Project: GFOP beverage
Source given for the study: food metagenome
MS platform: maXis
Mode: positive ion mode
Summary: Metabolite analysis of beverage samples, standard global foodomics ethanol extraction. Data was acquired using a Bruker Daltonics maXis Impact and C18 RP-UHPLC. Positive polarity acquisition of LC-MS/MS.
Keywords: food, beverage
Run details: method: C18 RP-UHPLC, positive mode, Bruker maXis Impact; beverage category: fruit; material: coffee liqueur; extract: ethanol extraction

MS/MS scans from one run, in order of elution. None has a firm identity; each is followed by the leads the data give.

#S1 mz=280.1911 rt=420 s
strong (>30%): 224.127 280.190
medium (5-30%): 167.085 195.085 178.078 152.108 225.131 223.077 150.092 177.068 179.087 168.089 152.064 205.077 224.089
Call: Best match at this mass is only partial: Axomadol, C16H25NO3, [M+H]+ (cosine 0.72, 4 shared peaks). Ranked ion formulas (unconfirmed): C16H26NO3+, score 0.63. The first would be C16H25NO3 as [M+H]+. Under C16H26NO3+: fragments: 224.127 C12H18NO3+, 167.085 C13H11+, 152.108 C9H14NO+, 150.092 C9H12NO+. Mass differences fit C4H8 to 224.127.

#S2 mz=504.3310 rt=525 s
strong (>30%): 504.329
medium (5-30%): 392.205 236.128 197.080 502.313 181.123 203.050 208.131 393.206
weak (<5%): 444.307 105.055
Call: Tentative composition C27H47NNaO6+. (p = 0.74)

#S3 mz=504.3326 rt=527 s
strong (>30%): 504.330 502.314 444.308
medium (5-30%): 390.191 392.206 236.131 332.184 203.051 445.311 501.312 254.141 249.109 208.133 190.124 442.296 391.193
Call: Tentative composition C27H47NNaO6+. A better scan would help confirm this. (p = 0.73)

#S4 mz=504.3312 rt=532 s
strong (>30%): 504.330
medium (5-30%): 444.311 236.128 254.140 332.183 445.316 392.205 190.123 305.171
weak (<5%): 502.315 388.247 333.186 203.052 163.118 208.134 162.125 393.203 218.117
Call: Peaks explained: 254.140 C13H20NO4+, 236.128 C13H18NO3+. Tentative composition C27H47NNaO6+. (p = 0.61)

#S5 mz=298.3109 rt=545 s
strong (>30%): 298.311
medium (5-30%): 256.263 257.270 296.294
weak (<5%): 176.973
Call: Likely formula C19H39NO ([M+H]+, ion C19H40NO+). (p = 0.85).
Candidates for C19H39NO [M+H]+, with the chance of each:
Hexadecanoic acid propylamide, CCCCCCCCCCCCCCCC(=O)NCCC 23%
Palmitoylisopropylamide, CCCCCCCCCCCCCCCC(=O)NC(C)C 9%
2-heptyl-N-propan-2-ylnonanamide, CCCCCCCC(CCCCCCC)C(=O)NC(C)C 3%
something else 65%

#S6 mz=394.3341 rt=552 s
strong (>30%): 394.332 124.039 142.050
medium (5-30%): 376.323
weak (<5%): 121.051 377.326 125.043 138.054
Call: Tentative composition C24H44NO3+. (p = 0.53)

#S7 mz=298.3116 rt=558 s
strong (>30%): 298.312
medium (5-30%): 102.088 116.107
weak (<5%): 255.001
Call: Likely formula C19H39NO ([M+H]+, ion C19H40NO+).

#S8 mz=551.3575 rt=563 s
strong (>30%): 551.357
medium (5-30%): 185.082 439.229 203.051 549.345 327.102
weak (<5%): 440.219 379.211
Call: Likely formula C29H52O8 ([M+Na]+, ion C29H52NaO8+). A better scan would help confirm this. (p = 0.78)

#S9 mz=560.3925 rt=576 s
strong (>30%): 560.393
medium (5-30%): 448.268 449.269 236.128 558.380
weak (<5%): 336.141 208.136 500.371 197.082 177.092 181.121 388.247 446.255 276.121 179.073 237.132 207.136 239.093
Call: Likely formula C31H55NO6 ([M+Na]+, ion C31H55NNaO6+). A better scan would help confirm this. (p = 0.78)

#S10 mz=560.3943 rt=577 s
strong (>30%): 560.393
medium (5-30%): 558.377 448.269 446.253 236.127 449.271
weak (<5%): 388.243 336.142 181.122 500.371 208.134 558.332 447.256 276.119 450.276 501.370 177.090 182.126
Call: Likely formula C31H55NO6 ([M+Na]+, ion C31H55NNaO6+). A better scan would help confirm this. (p = 0.78)

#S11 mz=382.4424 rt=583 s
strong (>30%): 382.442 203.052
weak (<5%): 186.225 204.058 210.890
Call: Tentative composition C26H56N+.

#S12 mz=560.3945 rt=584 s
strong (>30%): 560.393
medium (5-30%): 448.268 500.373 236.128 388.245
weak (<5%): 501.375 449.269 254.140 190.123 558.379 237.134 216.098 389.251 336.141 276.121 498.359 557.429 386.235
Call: Likely formula C31H55NO6 ([M+Na]+, ion C31H55NNaO6+). (p = 0.83)

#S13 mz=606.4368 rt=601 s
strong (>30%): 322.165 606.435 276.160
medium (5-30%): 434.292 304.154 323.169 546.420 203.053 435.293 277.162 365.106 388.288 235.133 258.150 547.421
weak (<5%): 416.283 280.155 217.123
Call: Ranked ion formulas (unconfirmed): C35H60NO7+, score 0.35.

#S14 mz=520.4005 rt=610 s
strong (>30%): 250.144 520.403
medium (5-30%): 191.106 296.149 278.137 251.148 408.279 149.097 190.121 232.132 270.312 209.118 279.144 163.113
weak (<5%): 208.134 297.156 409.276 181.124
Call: Ranked ion formulas (unconfirmed): C28H58NO5S+, score 0.18.

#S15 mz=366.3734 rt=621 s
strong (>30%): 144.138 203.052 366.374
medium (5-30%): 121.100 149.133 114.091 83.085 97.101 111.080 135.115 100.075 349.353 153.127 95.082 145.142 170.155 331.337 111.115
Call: Fragments: 149.133 C11H17+, 144.138 C8H18NO+, 121.100 C9H13+, 114.091 C6H12NO+. Likely formula C24H47NO ([M+H]+, ion C24H48NO+). (p = 0.73)

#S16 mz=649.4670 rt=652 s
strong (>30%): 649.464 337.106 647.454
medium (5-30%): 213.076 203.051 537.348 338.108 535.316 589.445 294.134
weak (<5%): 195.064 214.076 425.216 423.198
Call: Ranked ion formulas (unconfirmed): C36H66NaO8+, score 0.09. Mass differences fit C2H4O2 to 589.445.

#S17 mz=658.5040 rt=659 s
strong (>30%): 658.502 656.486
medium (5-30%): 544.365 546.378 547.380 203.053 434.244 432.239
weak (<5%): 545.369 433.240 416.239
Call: Ranked ion formulas (unconfirmed): C40H68NO6+, score 0.58.

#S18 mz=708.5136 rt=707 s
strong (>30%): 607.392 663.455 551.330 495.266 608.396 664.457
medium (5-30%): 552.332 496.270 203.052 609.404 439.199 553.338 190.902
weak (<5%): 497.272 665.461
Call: Ranked ion formulas (unconfirmed): C37H75NO9P+, score 0.14. Mass differences fit C2H7N to 663.455.

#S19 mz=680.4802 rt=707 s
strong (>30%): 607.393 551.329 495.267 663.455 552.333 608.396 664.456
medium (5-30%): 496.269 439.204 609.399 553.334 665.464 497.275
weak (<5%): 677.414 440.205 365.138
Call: [M+NH4]+ of C42H63O4P, probably Tris(2,4-di-tert-butylphenyl)phosphate, CC(C)(C)c1ccc(OP(=O)(Oc2ccc(C(C)(C)C)cc2C(C)(C)C)Oc2ccc(C(C)(C)C)cc2C(C)(C)C)c(C(C)(C)C)c1. Class: Organic phosphoric acids and derivatives. (p = 0.80).
Candidates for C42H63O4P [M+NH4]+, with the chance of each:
Tris(2,4-di-tert-butylphenyl)phosphate, CC(C)(C)c1ccc(OP(=O)(Oc2ccc(C(C)(C)C)cc2C(C)(C)C)Oc2ccc(C(C)(C)C)cc2C(C)(C)C)c(C(C)(C)C)c1 80%
something else 20%

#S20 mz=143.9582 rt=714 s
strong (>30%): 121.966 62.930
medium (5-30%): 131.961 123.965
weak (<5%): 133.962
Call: Reads as inorganic or metal-containing ion. (p = 0.80)

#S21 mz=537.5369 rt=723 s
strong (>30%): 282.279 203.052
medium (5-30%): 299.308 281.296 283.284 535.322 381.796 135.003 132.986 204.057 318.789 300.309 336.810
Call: Tentative composition C34H69N2O2+. (p = 0.56).
Candidates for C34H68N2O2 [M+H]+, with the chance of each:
N-[2-(hexadecanoylamino)ethyl]hexadecanamide, CCCCCCCCCCCCCCCC(=O)NCCNC(=O)CCCCCCCCCCCCCCC 29%
something else 71%

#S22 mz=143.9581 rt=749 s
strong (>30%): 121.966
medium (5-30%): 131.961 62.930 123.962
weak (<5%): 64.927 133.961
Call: Reads as inorganic or metal-containing ion. (p = 0.80)

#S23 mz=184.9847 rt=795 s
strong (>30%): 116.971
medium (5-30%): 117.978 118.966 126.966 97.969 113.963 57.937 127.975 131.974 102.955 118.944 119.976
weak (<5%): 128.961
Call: Reads as inorganic or metal-containing ion. (p = 0.80)

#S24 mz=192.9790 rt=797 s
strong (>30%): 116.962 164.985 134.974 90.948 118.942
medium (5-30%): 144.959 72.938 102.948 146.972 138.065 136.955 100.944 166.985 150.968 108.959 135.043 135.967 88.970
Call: Reads as inorganic or metal-containing ion. (p = 0.80)

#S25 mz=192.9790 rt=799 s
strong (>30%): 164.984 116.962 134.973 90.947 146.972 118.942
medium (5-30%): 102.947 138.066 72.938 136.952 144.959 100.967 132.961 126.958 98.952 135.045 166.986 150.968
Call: Reads as inorganic or metal-containing ion. (p = 0.80)

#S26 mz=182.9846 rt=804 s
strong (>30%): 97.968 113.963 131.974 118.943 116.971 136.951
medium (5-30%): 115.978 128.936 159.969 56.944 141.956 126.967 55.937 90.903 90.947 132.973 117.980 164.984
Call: Reads as inorganic or metal-containing ion. (p = 0.80)
